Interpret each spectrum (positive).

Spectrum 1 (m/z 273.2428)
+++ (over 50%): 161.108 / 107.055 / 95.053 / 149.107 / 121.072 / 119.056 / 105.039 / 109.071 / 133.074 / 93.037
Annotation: No confident formula. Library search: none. tR 7.4 min.

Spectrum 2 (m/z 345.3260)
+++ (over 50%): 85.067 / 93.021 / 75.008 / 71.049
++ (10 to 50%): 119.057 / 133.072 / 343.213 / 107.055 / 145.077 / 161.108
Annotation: Low-mass fragments fit 71.049 C4H7O+. No confident formula. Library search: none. tR 7.4 min.

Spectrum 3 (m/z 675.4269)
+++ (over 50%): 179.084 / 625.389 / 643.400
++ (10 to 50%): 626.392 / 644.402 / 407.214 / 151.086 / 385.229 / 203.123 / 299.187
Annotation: Mass differences fit CH4O to 643.400. Low-mass fragments fit 151.086 C8H11N2O+. No confident formula. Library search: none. tR 7.5 min.

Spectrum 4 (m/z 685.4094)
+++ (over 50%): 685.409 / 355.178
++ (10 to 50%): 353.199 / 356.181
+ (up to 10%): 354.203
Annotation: The ion is C41H58NaO7+. Another ion of the same compound would help confirm this. tR 7.6 min.

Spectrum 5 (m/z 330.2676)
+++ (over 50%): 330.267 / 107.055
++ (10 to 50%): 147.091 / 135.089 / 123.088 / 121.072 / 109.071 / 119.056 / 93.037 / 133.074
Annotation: No confident formula. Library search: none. tR 7.7 min.

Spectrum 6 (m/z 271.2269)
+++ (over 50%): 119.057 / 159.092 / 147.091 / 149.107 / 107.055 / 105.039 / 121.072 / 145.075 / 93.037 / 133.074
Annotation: No confident formula. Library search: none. tR 7.7 min.

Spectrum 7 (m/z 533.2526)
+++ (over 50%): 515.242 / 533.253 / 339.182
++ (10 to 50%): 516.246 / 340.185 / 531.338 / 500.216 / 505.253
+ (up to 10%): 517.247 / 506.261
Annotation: Ion formula probably C33H33N4O3+. tR 7.7 min.

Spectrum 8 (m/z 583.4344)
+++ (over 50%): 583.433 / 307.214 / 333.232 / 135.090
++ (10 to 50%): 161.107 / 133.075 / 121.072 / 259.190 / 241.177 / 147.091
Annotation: Low-mass fragments fit 161.107 C10H13N2+. No confident formula. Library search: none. tR 7.8 min.

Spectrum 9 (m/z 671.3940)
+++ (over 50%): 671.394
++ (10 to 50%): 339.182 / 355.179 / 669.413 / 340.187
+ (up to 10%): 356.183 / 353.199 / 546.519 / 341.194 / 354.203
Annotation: Tentative formulas, best first: C34H59N2O9S+ (score 0.31, explains 74%). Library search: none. tR 7.8 min.

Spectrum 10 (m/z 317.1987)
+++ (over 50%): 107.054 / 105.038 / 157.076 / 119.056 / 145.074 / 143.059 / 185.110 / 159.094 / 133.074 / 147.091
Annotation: Low-mass fragments fit 157.076 C10H9N2+. No confident formula. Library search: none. tR 7.9 min.

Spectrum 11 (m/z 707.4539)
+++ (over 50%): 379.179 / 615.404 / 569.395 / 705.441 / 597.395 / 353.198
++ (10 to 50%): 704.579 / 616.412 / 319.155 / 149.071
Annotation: No confident formula. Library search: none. tR 7.9 min.

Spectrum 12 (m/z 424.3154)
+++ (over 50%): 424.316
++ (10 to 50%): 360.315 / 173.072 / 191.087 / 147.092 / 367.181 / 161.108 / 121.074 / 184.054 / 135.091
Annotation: Low-mass fragments fit 161.108 C10H13N2+. No confident formula. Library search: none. tR 7.9 min.

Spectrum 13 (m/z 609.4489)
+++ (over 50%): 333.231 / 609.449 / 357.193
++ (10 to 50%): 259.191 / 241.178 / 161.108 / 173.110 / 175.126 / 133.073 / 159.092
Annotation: No confident formula. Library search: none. tR 7.9 min.

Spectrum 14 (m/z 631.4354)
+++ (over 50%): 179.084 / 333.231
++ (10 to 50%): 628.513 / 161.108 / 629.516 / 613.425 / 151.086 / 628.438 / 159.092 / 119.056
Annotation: Mass differences fit H2O to 613.425. Low-mass fragments fit 151.086 C8H11N2O+. No confident formula. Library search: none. tR 8.2 min.

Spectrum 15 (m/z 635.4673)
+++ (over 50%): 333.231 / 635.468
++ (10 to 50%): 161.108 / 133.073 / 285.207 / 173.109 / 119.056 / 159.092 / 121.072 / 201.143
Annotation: No confident formula. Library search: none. tR 8.2 min.

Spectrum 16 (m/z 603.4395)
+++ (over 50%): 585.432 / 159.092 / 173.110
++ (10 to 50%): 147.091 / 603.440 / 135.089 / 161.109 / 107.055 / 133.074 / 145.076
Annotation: Low-mass fragments fit 145.076 C9H9N2+. No confident formula. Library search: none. tR 8.3 min.

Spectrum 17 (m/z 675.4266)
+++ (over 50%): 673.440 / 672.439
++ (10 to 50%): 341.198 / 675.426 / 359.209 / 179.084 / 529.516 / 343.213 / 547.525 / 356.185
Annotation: No confident formula. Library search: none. tR 8.4 min.

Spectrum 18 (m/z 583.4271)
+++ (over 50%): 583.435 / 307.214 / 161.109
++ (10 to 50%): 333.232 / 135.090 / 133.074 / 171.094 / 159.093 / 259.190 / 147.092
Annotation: No confident formula. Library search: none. tR 8.5 min.

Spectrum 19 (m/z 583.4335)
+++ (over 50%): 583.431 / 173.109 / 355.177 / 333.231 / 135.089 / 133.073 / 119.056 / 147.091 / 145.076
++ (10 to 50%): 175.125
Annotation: Low-mass fragments fit 145.076 C9H9N2+. No confident formula. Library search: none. tR 8.5 min.

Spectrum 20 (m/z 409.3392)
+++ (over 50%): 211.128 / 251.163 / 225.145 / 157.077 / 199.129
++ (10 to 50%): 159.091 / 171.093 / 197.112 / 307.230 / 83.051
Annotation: No confident formula. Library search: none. tR 8.6 min.

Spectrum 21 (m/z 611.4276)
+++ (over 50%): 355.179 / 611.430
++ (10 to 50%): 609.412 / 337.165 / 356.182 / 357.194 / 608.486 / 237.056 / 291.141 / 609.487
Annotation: No confident formula. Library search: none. tR 8.6 min.

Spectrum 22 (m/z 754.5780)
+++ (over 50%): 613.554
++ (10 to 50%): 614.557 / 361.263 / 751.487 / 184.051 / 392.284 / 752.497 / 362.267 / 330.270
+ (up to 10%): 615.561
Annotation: Ion formula probably C43H81NO7P+. Confidence 0.52. tR 8.6 min.
Fragment ions: 613.554: C41H73O3+

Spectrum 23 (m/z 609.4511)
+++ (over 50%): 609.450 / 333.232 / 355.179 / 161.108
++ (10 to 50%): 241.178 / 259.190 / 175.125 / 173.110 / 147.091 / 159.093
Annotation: No confident formula. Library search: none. tR 8.7 min.

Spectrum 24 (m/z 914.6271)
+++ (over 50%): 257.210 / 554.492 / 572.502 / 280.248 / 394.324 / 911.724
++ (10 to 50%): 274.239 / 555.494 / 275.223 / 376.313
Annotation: No confident formula. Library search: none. tR 8.7 min.

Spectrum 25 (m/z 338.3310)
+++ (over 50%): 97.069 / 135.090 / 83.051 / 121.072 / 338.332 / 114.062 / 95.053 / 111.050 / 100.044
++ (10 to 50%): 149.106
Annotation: No confident formula. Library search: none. tR 8.7 min.

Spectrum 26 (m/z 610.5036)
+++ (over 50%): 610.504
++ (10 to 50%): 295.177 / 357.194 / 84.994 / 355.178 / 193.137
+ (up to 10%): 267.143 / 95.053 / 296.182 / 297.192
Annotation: No confident formula. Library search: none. tR 8.9 min.

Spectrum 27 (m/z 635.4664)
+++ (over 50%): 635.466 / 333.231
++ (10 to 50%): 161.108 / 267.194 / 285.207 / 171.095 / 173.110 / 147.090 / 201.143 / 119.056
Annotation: No confident formula. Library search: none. tR 8.9 min.

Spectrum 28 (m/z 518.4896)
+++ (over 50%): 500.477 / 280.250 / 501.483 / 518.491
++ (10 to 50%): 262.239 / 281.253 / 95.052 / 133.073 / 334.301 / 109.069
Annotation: Mass differences fit H2O to 500.477. No confident formula. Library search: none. tR 9.0 min.

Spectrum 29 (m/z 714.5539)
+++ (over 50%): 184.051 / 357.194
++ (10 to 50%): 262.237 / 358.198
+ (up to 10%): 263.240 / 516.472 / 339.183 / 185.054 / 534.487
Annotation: Probably HexCer 34:2;O3, C40H75NO9, as [M+H]+. Confidence 0.72. tR 9.0 min.
Fragment ions: 184.051: C12H8O2+• | 262.237: C14H32NO3+ | 357.194: C21H27NO4+• | 534.487: C34H64NO3+

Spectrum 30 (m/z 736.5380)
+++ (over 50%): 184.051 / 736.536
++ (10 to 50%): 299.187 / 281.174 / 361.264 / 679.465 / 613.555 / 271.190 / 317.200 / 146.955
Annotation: A weak lead: HexCer 34:2;O3, C40H75NO9, [M+Na]+. Another ion of the same compound would help confirm this. Confidence 0.65. tR 9.1 min.
Fragment ions: 184.051: C12H8O2+• | 271.190: C15H27O4+ | 281.174: C16H25O4+ | 299.187: C19H25NO2+• | 317.200: C19H27NO3+• | 679.465: C36H66NNaO9+• | 736.536: C40H75NNaO9+ precursor

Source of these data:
Sample origin: Sarcophyton glaucum
Instrument: maXis
Method: C18 reverse phase, ESI positive, maXis
Extract: dichloromethane-methanol (1:1)
Latitude and longitude as deposited: 7.27 N, 134.53 E
Genotype: clade F
Material: soft coral tissue, dried
Project: Sarcophyton coral samples from Palau
